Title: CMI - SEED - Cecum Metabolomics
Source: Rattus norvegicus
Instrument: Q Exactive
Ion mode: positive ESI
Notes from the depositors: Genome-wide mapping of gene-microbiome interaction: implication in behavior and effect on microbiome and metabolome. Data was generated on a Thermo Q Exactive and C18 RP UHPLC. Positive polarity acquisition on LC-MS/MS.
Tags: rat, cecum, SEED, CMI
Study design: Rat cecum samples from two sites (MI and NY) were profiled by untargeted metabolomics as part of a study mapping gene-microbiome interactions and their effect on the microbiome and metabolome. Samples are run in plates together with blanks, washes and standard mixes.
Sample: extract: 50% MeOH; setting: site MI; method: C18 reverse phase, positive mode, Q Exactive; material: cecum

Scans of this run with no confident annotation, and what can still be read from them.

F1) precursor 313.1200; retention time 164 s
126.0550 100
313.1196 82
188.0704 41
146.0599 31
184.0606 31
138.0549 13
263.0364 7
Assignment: By mass alone: 138.0549 C7H8NO2+, 126.0550 C6H8NO2+.

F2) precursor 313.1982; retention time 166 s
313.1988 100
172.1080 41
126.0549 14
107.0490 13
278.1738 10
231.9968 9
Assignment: By mass alone: 172.1080 C7H14N3O2+, 107.0490 C7H7O+. Tentative formulas, best first: C13H25N6O3+ (score 0.15, explains 70%).

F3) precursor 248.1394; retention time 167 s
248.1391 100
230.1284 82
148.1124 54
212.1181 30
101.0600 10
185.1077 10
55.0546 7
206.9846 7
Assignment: Best ion formula, uncertain: C13H18N3O2+. This scan alone may not settle the call. Estimated probability 0.79.
Peaks:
248.1391 = C13H18N3O2+ precursor
230.1284 = C13H16N3O+
212.1181 = C13H14N3+
185.1077 = C12H13N2+
148.1124 = C10H14N+
101.0600 = C5H9O2+
55.0546 = C4H7+

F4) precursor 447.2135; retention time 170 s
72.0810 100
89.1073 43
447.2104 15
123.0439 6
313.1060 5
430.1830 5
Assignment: By mass alone: 123.0439 C7H7O2+, 89.1073 C4H13N2+, 72.0810 C4H10N+. Tentative formulas, best first: C23H31N2O7+ (score 0.13, explains 81%).

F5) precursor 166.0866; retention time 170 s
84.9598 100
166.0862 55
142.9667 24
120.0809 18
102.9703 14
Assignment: Composition C9H12NO2+; not identified further. Much of the strong signal is not assigned to this ion.

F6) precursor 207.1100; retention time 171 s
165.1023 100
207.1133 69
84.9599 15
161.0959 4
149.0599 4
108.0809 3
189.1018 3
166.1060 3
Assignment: Ion C11H15N2O2+, likely [M+H]+ of C11H14N2O2; structure open. Estimated probability 0.85.
Peaks:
207.1133 = C11H15N2O2+ precursor
165.1023 = C9H13N2O+

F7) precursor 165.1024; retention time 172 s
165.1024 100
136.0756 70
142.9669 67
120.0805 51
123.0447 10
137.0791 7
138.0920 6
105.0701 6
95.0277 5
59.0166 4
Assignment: Best ion formula, uncertain: C9H13N2O+. Estimated probability 0.87.
Ranked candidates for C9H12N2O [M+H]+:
NC(=O)C(N)Cc1ccccc1: 0.21
Kynuramine, NCCC(=O)c1ccccc1N: 0.05
not listed: 0.74
Peaks:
165.1024 = C9H13N2O+ precursor
138.0920 = C8H12NO+
136.0756 = C8H10NO+
120.0805 = C8H10N+
105.0701 = C8H9+

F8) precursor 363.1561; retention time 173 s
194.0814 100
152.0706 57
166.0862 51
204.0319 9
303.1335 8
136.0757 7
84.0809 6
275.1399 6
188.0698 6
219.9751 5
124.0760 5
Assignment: Best ion formula, uncertain: C18H23N2O6+. Estimated probability 0.50.
Peaks:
303.1335 = C16H19N2O4+
275.1399 = C15H19N2O3+
194.0814 = C10H12NO3+
188.0698 = C11H10NO2+
166.0862 = C9H12NO2+
152.0706 = C8H10NO2+
136.0757 = C8H10NO+
124.0760 = C7H10NO+
84.0809 = C5H10N+

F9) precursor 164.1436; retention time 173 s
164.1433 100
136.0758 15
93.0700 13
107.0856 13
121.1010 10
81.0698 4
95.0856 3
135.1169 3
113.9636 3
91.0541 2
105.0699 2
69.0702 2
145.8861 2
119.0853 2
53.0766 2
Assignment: Composition C11H18N+; not identified further. Estimated probability 0.96.
Peaks:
164.1433 = C11H18N+ precursor
135.1169 = C10H15+
121.1010 = C9H13+
119.0853 = C9H11+
107.0856 = C8H11+
105.0699 = C8H9+
95.0856 = C7H11+
93.0700 = C7H9+
91.0541 = C7H7+
81.0698 = C6H9+
69.0702 = C5H9+

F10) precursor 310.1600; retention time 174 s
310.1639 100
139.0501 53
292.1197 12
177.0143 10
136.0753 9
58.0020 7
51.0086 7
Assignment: By mass alone: 139.0501 C6H7N2O2+, 136.0753 C8H10NO+. Often a marker: 136.0753 (tyrosine immonium); isomers are possible.

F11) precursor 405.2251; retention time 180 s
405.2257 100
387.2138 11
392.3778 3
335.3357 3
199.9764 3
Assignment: Best ion formula, uncertain: C21H34NaO6+. Estimated probability 0.50.
Ranked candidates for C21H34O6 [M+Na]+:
Stemphyloxin I, CCC(CO)C1C(C)(O)C(=O)C2CC(C)(O)CC(C)C2C1(C)C(=O)C=CO: 0.27
not listed: 0.73
Peaks:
405.2257 = C21H34NaO6+ precursor
387.2138 = C21H32NaO5+

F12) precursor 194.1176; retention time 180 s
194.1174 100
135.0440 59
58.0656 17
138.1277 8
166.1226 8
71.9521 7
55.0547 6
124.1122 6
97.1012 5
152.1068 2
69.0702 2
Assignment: Tentatively (4-carboxyphenyl)methyl-trimethylazanium, C[N+](C)(C)Cc1ccc(C(=O)O)cc1 (C11H16NO2, [M]+). Estimated probability 0.52.
Ranked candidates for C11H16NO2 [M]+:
(4-carboxyphenyl)methyl-trimethylazanium, C[N+](C)(C)Cc1ccc(C(=O)O)cc1: 0.52
(3-carboxyphenyl)methyl-trimethylazanium, C[N+](C)(C)Cc1cccc(C(=O)O)c1: 0.06
not listed: 0.42
Peaks:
194.1174 = C11H16NO2+ precursor
166.1226 = C10H16NO+
152.1068 = C9H14NO+
138.1277 = C9H16N+
135.0440 = C8H7O2+
124.1122 = C8H14N+
97.1012 = C7H13+
58.0656 = C3H8N+
55.0547 = C4H7+

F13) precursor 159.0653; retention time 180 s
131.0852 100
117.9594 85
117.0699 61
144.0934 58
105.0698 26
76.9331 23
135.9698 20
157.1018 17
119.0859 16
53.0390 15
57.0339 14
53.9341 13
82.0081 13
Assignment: Likely inorganic or metal-containing ion. This scan alone may not settle the call. Estimated probability 0.76.

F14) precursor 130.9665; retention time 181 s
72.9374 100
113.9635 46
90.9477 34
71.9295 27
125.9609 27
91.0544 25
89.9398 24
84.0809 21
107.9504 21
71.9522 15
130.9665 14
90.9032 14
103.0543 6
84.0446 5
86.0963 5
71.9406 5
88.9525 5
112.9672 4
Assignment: Likely inorganic or metal-containing ion. Estimated probability 0.80.

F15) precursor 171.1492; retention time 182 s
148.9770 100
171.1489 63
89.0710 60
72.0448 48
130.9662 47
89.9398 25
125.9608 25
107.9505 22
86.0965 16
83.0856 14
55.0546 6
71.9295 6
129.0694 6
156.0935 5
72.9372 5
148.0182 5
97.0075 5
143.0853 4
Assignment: Best ion formula, uncertain: C9H19N2O+.

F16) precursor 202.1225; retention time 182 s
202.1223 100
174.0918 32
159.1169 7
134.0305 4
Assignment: Ion C13H16NO+, likely [M+H]+ of C13H15NO; structure open. Estimated probability 0.90.
Ranked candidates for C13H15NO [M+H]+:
6-ethoxy-2,4-dimethylquinoline, CCOc1ccc2nc(C)cc(C)c2c1: 0.24
2-ethoxy-4,8-dimethylquinoline, CCOc1cc(C)c2cccc(C)c2n1: 0.12
3-ethoxy-1,8-dimethylisoquinoline, CCOc1cc2cccc(C)c2c(C)n1: 0.08
not listed: 0.56
Peaks:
202.1223 = C13H16NO+ precursor
174.0918 = C11H12NO+
159.1169 = C12H15+

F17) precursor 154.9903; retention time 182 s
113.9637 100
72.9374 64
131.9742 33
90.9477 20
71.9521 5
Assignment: Likely inorganic or metal-containing ion. Estimated probability 0.80.

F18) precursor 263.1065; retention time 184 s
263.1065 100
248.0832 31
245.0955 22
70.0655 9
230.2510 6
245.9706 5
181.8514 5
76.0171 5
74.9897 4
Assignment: Losses from the precursor: H2O to 245.0955. By mass alone: 70.0655 C4H8N+. Often a marker: 70.0655 (proline immonium); isomers are possible. Tentative formulas, best first: C10H19N2O4S+ (score 0.12, explains 63%).

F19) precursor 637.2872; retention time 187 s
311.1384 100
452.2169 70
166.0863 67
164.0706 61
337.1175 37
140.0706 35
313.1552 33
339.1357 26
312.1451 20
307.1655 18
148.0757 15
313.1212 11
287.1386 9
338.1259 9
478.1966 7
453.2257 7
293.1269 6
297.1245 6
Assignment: Ion C33H41N4O9+, likely [M+H]+ of C33H40N4O9; structure open. Estimated probability 0.90.
Ranked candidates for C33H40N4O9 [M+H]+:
CC1=C(CCC(=O)O)C(=Cc2[nH]c(CC3NC(=O)C(C(O)CO)=C3C)c(C)c2CCC(=O)O)N=C1C=C1NC(=O)C(C)=C1CCO (in silico): 0.06
Cc1c(C=O)[nH]c(Cc2[nH]c3c(c2C)C(=O)C(C(=O)O)C3c2[nH]c(CC3NC(=O)C(CO)C3C)c(C)c2CCC(=O)O)c1CCO (in silico): 0.04
not listed: 0.90
Peaks:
478.1966 = C26H28N3O6+
452.2169 = C25H30N3O5+
339.1357 = C22H17N3O+•
337.1175 = C19H17N2O4+
313.1552 = C18H21N2O3+
312.1451 = C15H22NO6+
311.1384 = C18H19N2O3+
307.1655 = C16H23N2O4+
287.1386 = C16H19N2O3+
166.0863 = C9H12NO2+
164.0706 = C9H10NO2+
148.0757 = C9H10NO+
140.0706 = C7H10NO2+

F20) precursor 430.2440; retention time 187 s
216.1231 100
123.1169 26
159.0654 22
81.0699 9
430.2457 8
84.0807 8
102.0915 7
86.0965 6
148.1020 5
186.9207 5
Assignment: Likely COC(=O)CCC(=O)OCCN1C(C)(C)CC(OC(=O)CCC(=O)OC)CC1(C)C (C21H35NO8, [M+H]+). Estimated probability 0.76.
Ranked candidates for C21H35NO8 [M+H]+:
COC(=O)CCC(=O)OCCN1C(C)(C)CC(OC(=O)CCC(=O)OC)CC1(C)C: 0.76
not listed: 0.24
Peaks:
430.2457 = C21H36NO8+ precursor
216.1231 = C10H18NO4+
159.0654 = C7H11O4+ (piece *CCOC(=O)CCC(=O)OC)
123.1169 = C9H15+
102.0915 = C5H12NO+
86.0965 = C5H12N+
84.0807 = C5H10N+ tetrahydropyridinium (piperidine type)
81.0699 = C6H9+

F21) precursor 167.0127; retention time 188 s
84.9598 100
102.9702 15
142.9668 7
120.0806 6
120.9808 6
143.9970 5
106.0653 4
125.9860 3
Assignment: Likely inorganic or metal-containing ion. Estimated probability 0.80.

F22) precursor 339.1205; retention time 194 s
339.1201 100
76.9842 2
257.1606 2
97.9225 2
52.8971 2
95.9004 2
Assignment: Composition C18H20NaO5+; not identified further. This ion alone may not settle the call.

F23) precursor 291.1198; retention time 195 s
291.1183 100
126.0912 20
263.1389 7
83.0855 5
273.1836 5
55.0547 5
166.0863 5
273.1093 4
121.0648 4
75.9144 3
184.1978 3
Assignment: Losses from the precursor: H2O to 273.1093. By mass alone: 126.0912 C7H12NO+, 121.0648 C8H9O+, 83.0855 C6H11+, 55.0547 C4H7+.

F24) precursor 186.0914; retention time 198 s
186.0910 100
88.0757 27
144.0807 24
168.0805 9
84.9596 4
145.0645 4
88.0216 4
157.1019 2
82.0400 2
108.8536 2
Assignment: Composition C12H12NO+; not identified further. Estimated probability 1.00.
Peaks:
186.0910 = C12H12NO+ precursor
168.0805 = C12H10N+
145.0645 = C10H9O+
144.0807 = C10H10N+

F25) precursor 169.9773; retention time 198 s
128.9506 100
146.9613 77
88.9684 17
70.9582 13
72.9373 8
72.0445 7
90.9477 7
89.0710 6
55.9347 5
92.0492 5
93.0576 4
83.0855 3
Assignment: Likely inorganic or metal-containing ion. Estimated probability 0.80.
